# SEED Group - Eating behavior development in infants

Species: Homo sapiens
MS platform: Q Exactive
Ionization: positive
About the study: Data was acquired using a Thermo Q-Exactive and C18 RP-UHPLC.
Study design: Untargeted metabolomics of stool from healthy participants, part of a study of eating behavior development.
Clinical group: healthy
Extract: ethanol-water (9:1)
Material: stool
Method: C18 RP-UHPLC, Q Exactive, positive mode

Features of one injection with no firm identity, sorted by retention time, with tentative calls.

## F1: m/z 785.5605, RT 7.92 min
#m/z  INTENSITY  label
57.070  0.041  C4H9+
59.050  0.020
67.055  0.030
69.070  0.017
71.086  0.051  C5H11+
73.029  0.027
73.065  0.021
79.054  0.023
81.070  0.039
85.101  0.029
87.044  0.084  C4H7O2+
89.060  0.310  C4H9O2+
91.054  0.020
93.070  0.034
95.085  0.035
107.085  0.020
109.101  0.018
119.086  0.023
121.101  0.021
131.070  0.018
131.085  0.018
133.086  0.173  C6H13O3+
145.101  0.018
177.112  0.052  C8H17O4+
184.073  0.021
283.263  1.000  C18H35O2+
284.266  0.104
447.349  0.023
Annotation: [M+H]+ of C40H80O14; probably CCCCCCCCCCCCCCCC(=O)OCCOCCOCCOCCOCCOCCOCCOCCOCCOCCOCCOCCO or a near isomer.
Candidates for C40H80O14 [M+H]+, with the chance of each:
CCCCCCCCCCCCCCCC(=O)OCCOCCOCCOCCOCCOCCOCCOCCOCCOCCOCCOCCO: 0.71
something else: 0.29

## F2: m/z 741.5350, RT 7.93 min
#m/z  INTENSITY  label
57.070  0.024
59.050  0.011
71.086  0.021
81.070  0.011
83.086  0.011
85.101  0.016
87.044  0.030
89.060  0.202  C4H9O2+
95.085  0.015
133.086  0.106  C6H13O3+
177.112  0.021
283.263  1.000  C18H35O2+
284.266  0.079
447.348  0.012
Annotation: [M+H]+ of C38H76O13; probably CCCCCCCCCCCCCCCC(=O)OCCOCCOCCOCCOCCOCCOCCOCCOCCOCCOCCO or a near isomer.
Candidates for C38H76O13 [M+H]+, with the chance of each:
CCCCCCCCCCCCCCCC(=O)OCCOCCOCCOCCOCCOCCOCCOCCOCCOCCOCCO: 0.74
something else: 0.26

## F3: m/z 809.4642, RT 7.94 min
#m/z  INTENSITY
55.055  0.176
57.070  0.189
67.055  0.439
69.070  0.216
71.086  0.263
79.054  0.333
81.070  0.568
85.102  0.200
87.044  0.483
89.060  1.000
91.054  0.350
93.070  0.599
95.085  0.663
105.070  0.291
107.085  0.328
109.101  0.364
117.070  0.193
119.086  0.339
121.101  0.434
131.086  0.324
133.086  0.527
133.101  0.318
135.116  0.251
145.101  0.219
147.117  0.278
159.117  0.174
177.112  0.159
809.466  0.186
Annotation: Fragments with one fitting formula: 159.117 C12H15+, 147.117 C11H15+, 145.101 C11H13+, 135.116 C10H15+, 133.101 C10H13+, 131.086 C10H11+, 121.101 C9H13+, 119.086 C9H11+, 117.070 C9H9+, 109.101 C8H13+, 107.085 C8H11+, 105.070 C8H9+, 95.085 C7H11+, 93.070 C7H9+, 91.054 C7H7+, 89.060 C4H9O2+, 87.044 C4H7O2+, 85.102 C6H13+, 81.070 C6H9+, 79.054 C6H7+, 71.086 C5H11+, 69.070 C5H9+, 67.055 C5H7+, 57.070 C4H9+, 55.055 C4H7+. Often a marker: 91.054 (benzyl or tropylium), 89.060 (polyethylene glycol unit); isomers are possible. No formula scored well. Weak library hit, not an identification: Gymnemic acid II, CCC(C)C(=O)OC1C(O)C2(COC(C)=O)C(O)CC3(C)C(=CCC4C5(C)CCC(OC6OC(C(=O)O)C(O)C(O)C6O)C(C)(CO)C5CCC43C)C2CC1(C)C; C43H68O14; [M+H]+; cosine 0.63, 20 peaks.

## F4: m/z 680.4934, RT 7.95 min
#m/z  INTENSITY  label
57.070  0.093  C4H9+
59.050  0.077  C3H7O+
67.054  0.067  C5H7+
71.086  0.092  C5H11+
73.029  0.082  C3H5O2+
73.065  0.044  C4H9O+
81.070  0.038
83.086  0.016
85.101  0.058  C6H13+
86.060  0.072
87.044  0.104  C4H7O2+
89.060  0.454  C4H9O2+
93.070  0.027
95.086  0.043  C7H11+
97.101  0.023
102.068  0.033
109.101  0.052  C8H13+
117.091  0.065  C6H13O2+
119.086  0.014
131.070  0.036
133.086  0.187  C6H13O3+
177.112  0.077  C8H17O4+
199.133  0.832  C11H19O3+
200.136  0.033
221.138  0.015
227.201  1.000  C14H27O2+
228.204  0.065
447.348  0.038
Annotation: Ion C35H70NO11+, likely [M+NH4]+ of C35H66O11; structure open.

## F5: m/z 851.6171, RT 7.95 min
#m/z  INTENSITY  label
57.070  0.169  C4H9+
59.050  0.170  C3H7O+
67.055  0.258  C5H7+
71.086  0.257  C5H11+
73.029  0.156  C3H5O2+
79.054  0.234  C6H7+
81.070  0.327  C6H9+
85.101  0.226  C6H13+
87.044  0.497  C4H7O2+
89.060  1.000
91.054  0.308  C7H7+
93.070  0.278  C7H9+
95.085  0.302  C7H11+
105.070  0.199  C8H9+
107.086  0.158  C8H11+
109.101  0.143  C8H13+
117.070  0.186  C9H9+
119.086  0.244  C9H11+
121.065  0.136  C8H9O+
121.101  0.150  C9H13+
131.086  0.174  C10H11+
133.086  0.495
133.101  0.163  C10H13+
135.117  0.115  C10H15+
145.101  0.139  C11H13+
159.117  0.109  C12H15+
177.112  0.192
447.347  0.110  C28H47O4+
Annotation: Ion formula probably C54H84NaO6+. Another ion of the same compound would help confirm this.

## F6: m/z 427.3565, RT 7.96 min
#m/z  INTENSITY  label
55.055  0.046  C4H7+
57.070  0.059  C4H9+
69.070  0.293  C5H9+
71.086  0.031
81.070  0.062  C6H9+
83.086  0.124  C6H11+
95.085  0.055  C7H11+
97.101  0.070  C7H13+
109.101  0.040
111.117  0.041  C8H15+
123.117  0.026
137.096  0.022
149.096  0.074  C10H13O+
163.112  0.069  C11H15O+
165.091  1.000  C10H13O2+
166.094  0.047
175.112  0.034
177.091  0.063  C11H13O2+
179.107  0.020
189.127  0.022
191.106  0.079  C12H15O2+
201.127  0.020
203.107  0.059  C13H15O2+
203.143  0.019
205.122  0.121  C13H17O2+
219.138  0.035
231.138  0.026
427.357  0.063  C29H47O2+ precursor
Annotation: Ion C29H47O2+, likely [M+H]+ of C29H46O2; structure open. Class: Prenol lipids.
Candidates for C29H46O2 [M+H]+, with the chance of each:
CC(C)=CCCC(C)=CCCC(C)CCCC1(C)CCc2c(C)c(O)c(C)c(C)c2O1: 0.49
something else: 0.51

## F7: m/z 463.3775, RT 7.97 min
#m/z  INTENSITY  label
55.055  0.061  C4H7+
57.070  0.078  C4H9+
67.055  0.042  C5H7+
69.070  0.191  C5H9+
71.086  0.044  C5H11+
81.070  0.090  C6H9+
83.086  0.134  C6H11+
95.085  0.086  C7H11+
97.101  0.069  C7H13+
109.101  0.063  C8H13+
111.117  0.053  C8H15+
123.044  0.022
149.096  0.067  C10H13O+
163.112  0.074  C11H15O+
165.091  1.000  C10H13O2+
166.094  0.023
175.112  0.038
177.091  0.050  C11H13O2+
189.091  0.039
191.107  0.052  C12H15O2+
203.107  0.094  C13H15O2+
205.122  0.132  C13H17O2+
219.138  0.022
231.137  0.040
255.231  0.061  C16H31O2+
283.263  0.840  C18H35O2+
345.279  0.043  C23H37O2+
427.357  0.202  C29H47O2+
Annotation: [M+H]+ of C29H50O4; a weak lead is Cc1c(C)c2c(c(C)c1O)CCC(C)(CCCC(C)CCCC(C)(O)CCCC(C)(C)O)O2 or something close to it. Class: Prenol lipids.
Candidates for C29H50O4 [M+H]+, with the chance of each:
Cc1c(C)c2c(c(C)c1O)CCC(C)(CCCC(C)CCCC(C)(O)CCCC(C)(C)O)O2: 0.15
Cc1c(C)c2c(c(C)c1O)CCC(C)(CCCC(C)CC(O)CC(C)CCCC(C)(C)O)O2: 0.05
something else: 0.80

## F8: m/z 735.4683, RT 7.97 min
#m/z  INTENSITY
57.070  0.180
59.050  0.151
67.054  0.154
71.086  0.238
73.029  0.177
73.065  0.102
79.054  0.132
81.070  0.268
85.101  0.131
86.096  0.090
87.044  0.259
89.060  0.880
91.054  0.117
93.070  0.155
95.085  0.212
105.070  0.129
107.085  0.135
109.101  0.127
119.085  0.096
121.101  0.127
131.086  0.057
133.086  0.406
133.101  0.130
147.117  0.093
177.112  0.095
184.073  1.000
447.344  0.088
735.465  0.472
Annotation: Fragments with one fitting formula: 147.117 C11H15+, 133.101 C10H13+, 131.086 C10H11+, 121.101 C9H13+, 119.085 C9H11+, 109.101 C8H13+, 107.085 C8H11+, 105.070 C8H9+, 95.085 C7H11+, 93.070 C7H9+, 91.054 C7H7+, 89.060 C4H9O2+, 87.044 C4H7O2+, 86.096 C5H12N+, 85.101 C6H13+, 81.070 C6H9+, 79.054 C6H7+, 73.065 C4H9O+, 73.029 C3H5O2+, 71.086 C5H11+, 67.054 C5H7+, 59.050 C3H7O+, 57.070 C4H9+. Often a marker: 89.060 (polyethylene glycol unit); isomers are possible. Formula candidates: C41H67O11+ (score 0.46, explains 100%). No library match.
